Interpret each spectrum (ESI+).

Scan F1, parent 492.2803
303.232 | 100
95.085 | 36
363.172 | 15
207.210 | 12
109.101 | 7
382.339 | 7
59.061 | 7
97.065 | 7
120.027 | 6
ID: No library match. Formula: undetermined. By mass alone: 109.101 C8H13+, 97.065 C6H9O+, 95.085 C7H11+, 59.061 C2H7N2+. The spectrum may be mixed. It comes off at 226 s. Energy setting: 30.

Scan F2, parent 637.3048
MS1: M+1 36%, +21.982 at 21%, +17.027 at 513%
581.242 | 100 <C29H43O8P2+ (C4H8 lost)>
525.180 | 46 <C25H35O8P2+>
393.086 | 20 <C15H23O8P2+>
637.305 | 18 <C33H51O8P2+ precursor>
337.023 | 16 <C11H15O8P2+>
469.117 | 8 <C21H27O8P2+>
582.245 | 6
147.117 | 3
239.046 | 3
184.073 | 2
526.183 | 2
83.049 | 1
295.109 | 1
ID: Ion formula probably C33H51O8P2+. It comes off at 226 s. Energy setting: 30.
Structure candidates for C33H50O8P2 [M+H]+, most likely first: CC(C)(C)c1ccc(OP2(=O)OCC3(CO2)COP(=O)(Oc2ccc(C(C)(C)C)cc2C(C)(C)C)OC3)c(C(C)(C)C)c1, p=47% | none of these, p=53%

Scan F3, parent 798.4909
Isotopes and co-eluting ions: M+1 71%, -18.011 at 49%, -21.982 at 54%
184.073 | 100 <C5H15NO4P+>
86.096 | 4 <C5H12N+>
185.078 | 4
798.497 | 3 <C42H73NO11P+ precursor>
123.118 | 3
216.124 | 2
87.907 | 2
534.332 | 2
202.108 | 2
233.028 | 2
157.842 | 2
537.811 | 2
ID: Tentatively the lipid PS 36:5;O (C42H72NO11P, [M+H]+). It comes off at 227 s. Energy setting: 30.

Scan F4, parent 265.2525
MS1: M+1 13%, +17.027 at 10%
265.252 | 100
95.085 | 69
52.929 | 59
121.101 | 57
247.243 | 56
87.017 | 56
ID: Ion formula C18H33O+; adduct and structure open. It comes off at 228 s. Energy setting: 30.

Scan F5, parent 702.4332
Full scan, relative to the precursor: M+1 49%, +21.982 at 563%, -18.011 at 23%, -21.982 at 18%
184.073 | 100 <C5H15NO4P+>
89.059 | 6
133.086 | 5
185.077 | 4
86.096 | 3
656.464 | 1
561.414 | 1
117.129 | 1
124.999 | 1
115.113 | 1
ID: Tentatively the lipid PS 30:3 (C36H64NO10P, [M+H]+). It comes off at 229 s. Energy setting: 30.

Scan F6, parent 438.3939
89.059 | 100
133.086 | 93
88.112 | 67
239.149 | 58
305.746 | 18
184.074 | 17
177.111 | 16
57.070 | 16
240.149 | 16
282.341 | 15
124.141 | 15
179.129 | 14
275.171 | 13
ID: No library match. Formula: undetermined. By mass alone: 133.086 C6H13O3+, 89.059 C4H9O2+, 88.112 C5H14N+, 57.070 C4H9+. The spectrum may be mixed. It comes off at 229 s. Energy setting: 30.

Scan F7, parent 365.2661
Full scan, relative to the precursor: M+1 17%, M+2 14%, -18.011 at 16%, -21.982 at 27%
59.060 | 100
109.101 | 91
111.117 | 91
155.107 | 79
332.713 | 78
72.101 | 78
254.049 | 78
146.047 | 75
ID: Ion formula probably C20H38NaO4+. Another ion of the same compound would help confirm this. Much of the strong signal is not assigned to this ion. It comes off at 230 s. Energy setting: 30.

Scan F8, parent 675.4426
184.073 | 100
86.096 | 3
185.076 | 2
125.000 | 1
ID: Ion formula probably C35H65NO9P+. The selected precursor is its M+1 isotope peak. The spectrum may be mixed. It comes off at 230 s. Energy setting: 30.

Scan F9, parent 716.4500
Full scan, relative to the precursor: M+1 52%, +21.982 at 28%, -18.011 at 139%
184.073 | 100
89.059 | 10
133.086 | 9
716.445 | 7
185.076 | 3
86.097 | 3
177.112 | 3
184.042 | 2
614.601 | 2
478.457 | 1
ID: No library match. Formula: undetermined. By mass alone: 133.086 C6H13O3+, 89.059 C4H9O2+. It comes off at 230 s. Energy setting: 30.

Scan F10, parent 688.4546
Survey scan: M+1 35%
184.073 | 100 <C5H15NO4P+>
688.453 | 5 <C36H67NO9P+ precursor>
86.096 | 2
185.076 | 2
125.000 | 2
89.059 | 2
133.086 | 2
104.107 | 1
ID: Ion formula probably C36H67NO9P+. Class: Glycerophospholipids. It comes off at 231 s. Energy setting: 30.

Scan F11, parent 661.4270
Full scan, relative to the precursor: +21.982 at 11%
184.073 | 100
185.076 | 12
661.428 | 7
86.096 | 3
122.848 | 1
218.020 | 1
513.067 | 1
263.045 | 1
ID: Tentatively the lipid PS O-28:3 (C34H62NO9P, [M+H]+). The selected precursor is its M+1 isotope peak. It comes off at 233 s. Energy setting: 30.

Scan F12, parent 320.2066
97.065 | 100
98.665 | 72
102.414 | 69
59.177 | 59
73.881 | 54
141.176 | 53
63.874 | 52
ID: Ion formula probably C15H30NO6+. Much of the strong signal is not assigned to this ion. The spectrum may be mixed. It comes off at 233 s. Energy setting: 30.

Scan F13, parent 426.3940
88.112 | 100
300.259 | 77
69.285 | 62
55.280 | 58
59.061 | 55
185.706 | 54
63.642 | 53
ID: Ion formula probably C26H52NO3+. Much of the strong signal is not assigned to this ion. The spectrum may be mixed. It comes off at 233 s. Energy setting: 30.

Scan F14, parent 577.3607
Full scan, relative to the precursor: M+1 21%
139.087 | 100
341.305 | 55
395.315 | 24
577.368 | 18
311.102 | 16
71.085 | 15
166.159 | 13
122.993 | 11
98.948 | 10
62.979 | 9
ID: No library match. Ranked ion formulas (unconfirmed): C33H50N2NaO5+ (score 0.27, explains 86%). By mass alone: 166.159 C11H20N+, 139.087 C7H11N2O+, 71.085 C5H11+. It comes off at 234 s. Energy setting: 30.

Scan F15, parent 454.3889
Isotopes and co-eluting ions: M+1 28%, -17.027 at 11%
454.390 | 100 <C27H52NO4+ precursor>
85.028 | 76 <C4H5O2+>
60.081 | 22 <C3H10N+>
59.060 | 18
184.073 | 12 <C9H12O4+•>
256.760 | 11
136.031 | 10
ID: Ion formula probably C27H52NO4+. It comes off at 235 s. Energy setting: 30.

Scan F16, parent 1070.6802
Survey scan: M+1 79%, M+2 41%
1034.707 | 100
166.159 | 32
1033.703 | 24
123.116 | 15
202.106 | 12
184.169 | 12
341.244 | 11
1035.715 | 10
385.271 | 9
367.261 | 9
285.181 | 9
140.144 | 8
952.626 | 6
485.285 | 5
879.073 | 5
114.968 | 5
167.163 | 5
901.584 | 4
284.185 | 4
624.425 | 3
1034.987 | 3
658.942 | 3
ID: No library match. Formula: undetermined. By mass alone: 166.159 C11H20N+, 123.116 C9H15+. It comes off at 236 s. Energy setting: 30.

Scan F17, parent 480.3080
339.290 | 100 <C21H39O3+>
88.112 | 28 <C5H14N+>
102.140 | 15
225.053 | 14 <C7H14O6P+>
ID: Probably LPE 18:1, C23H46NO7P, as [M+H]+. The spectrum may be mixed. It comes off at 236 s. Energy setting: 30.

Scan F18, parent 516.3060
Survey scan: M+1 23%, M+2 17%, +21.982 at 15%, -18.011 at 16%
473.264 | 100 <C22H43NaO7P+ (C2H5N lost)>
455.250 | 12
88.112 | 11 <C5H14N+>
69.101 | 9
226.069 | 9
ID: C24H48NNaO7P+; most likely C24H48NO7P as [M+Na]+. No structure assigned. Class: Glycerophospholipids. A better scan would help confirm this. It comes off at 236 s. Energy setting: 30.

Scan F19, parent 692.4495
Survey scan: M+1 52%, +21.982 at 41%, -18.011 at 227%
184.073 | 100 <C5H15NO4P+>
185.077 | 5
650.448 | 4
169.154 | 3
ID: C35H67NO10P+; most likely C35H66NO10P as [M+H]+. No structure assigned. Class: Glycerophospholipids. It comes off at 236 s. Energy setting: 30.

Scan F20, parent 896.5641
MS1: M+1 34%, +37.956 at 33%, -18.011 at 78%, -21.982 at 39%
184.073 | 100 <C5H15NO4P+>
185.077 | 7
184.052 | 4
896.560 | 3 <C48H83NO12P+ precursor>
713.457 | 3
125.000 | 2
702.254 | 2
ID: Ion formula probably C48H83NO12P+. It comes off at 236 s. Energy setting: 30.

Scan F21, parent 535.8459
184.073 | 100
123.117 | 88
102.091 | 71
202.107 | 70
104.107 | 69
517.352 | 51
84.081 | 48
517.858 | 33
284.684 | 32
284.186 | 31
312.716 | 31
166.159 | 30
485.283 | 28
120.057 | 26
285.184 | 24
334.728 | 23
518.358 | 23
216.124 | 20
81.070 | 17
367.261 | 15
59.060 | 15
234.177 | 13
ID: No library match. Formula: undetermined. By mass alone: 123.117 C9H15+, 104.107 C5H14NO+, 102.091 C5H12NO+, 84.081 C5H10N+, 81.070 C6H9+, 59.060 C2H7N2+. The spectrum may be mixed. It comes off at 237 s. Energy setting: 30.

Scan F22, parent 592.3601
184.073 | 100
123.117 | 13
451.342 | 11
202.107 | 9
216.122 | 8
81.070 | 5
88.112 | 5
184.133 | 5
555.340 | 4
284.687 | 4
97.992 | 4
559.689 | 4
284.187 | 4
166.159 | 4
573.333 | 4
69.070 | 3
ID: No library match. Ranked ion formulas (unconfirmed): C29H55NO9P+ (score 0.69, explains 74%). If right, neutral C29H54NO9P, [M+H]+. Under C29H55NO9P+: fragment formulas: 451.342 C27H47O5+, 216.122 C10H18NO4+, 202.107 C9H16NO4+, 184.133 C10H18NO2+, 184.073 C5H15NO4P+, 123.117 C9H15+, 88.112 C5H14N+, 81.070 C6H9+. The spectrum may be mixed. It comes off at 238 s. Energy setting: 30.

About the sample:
Mass spectrometer: Thermo Orbitrap ID-X Tribrid
Run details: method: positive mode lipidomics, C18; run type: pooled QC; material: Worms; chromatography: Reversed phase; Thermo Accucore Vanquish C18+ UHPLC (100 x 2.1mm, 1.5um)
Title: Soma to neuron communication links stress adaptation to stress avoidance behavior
